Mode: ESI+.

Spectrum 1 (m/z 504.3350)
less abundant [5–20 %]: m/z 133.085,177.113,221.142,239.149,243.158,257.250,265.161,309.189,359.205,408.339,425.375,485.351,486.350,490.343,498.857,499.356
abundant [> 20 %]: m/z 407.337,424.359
Best ion formula, uncertain: C22H50NO11+. This spectrum alone may not be enough to confirm it. Some main peaks are unassigned, so the spectrum may be mixed. Observed at 6.5 min.

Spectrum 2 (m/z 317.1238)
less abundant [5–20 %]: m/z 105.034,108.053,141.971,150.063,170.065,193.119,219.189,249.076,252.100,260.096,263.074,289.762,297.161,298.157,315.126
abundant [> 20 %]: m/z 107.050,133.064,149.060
Best ion formula, uncertain: C14H21O8+. This spectrum alone may not be enough to confirm it. Confidence 0.63. Observed at 3.5 min.
Peaks: 263.074 C10H15O8+ (loss of C4H6); 249.076 C13H13O5+ (loss of CH8O3); 149.060 C9H9O2+; 133.064 C9H9O+; 107.050 C7H7O+; 105.034 C7H5O+

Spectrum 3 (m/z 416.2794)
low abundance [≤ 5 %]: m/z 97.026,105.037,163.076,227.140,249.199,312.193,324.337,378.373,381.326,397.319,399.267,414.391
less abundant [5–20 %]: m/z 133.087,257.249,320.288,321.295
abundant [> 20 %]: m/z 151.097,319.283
Best ion formula, uncertain: C23H39NNaO4+. This ion alone may not settle the call. Observed at 6.3 min.

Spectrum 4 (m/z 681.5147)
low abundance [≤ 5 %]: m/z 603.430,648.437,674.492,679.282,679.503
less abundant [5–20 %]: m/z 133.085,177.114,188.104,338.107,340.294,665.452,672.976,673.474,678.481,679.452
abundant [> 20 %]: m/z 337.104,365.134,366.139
Best ion formula, uncertain: C36H73O11+. This ion alone may not settle the call. Observed at 8.2 min.

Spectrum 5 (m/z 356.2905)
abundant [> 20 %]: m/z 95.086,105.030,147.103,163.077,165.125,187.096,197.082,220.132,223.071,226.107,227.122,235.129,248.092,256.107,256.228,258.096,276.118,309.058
Best ion formula, uncertain: C19H38N3O3+. This ion alone may not settle the call. Observed at 4.1 min.

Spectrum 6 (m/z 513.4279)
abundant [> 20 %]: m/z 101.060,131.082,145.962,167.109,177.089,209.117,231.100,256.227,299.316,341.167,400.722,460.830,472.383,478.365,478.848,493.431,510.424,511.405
Best ion formula, uncertain: C32H58NaO3+. This ion alone may not settle the call. Observed at 8.7 min.

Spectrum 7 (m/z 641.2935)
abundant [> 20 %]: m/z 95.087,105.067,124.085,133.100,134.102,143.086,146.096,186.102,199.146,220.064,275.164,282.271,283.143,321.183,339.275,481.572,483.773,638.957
Best ion formula, uncertain: C30H50KO12+. Observed at 5.3 min.
Peaks: 275.164 C17H23O3+; 199.146 C15H19+; 143.086 C11H11+; 133.100 C10H13+

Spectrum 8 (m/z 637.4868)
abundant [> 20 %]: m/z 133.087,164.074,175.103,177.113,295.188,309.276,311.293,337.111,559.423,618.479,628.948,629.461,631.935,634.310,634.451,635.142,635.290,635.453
Best ion formula, uncertain: C34H69O10+. This ion alone may not settle the call. Observed at 8.2 min.

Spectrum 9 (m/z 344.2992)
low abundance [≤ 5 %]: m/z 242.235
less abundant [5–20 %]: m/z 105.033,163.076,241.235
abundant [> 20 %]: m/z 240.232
Best ion formula, uncertain: C19H39N2O3+. What was isolated is the M+1 isotope of that ion. Confidence 0.90. Observed at 4.6 min.

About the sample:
Species: Homo sapiens
MS platform: maXis
Material: skin swab
Data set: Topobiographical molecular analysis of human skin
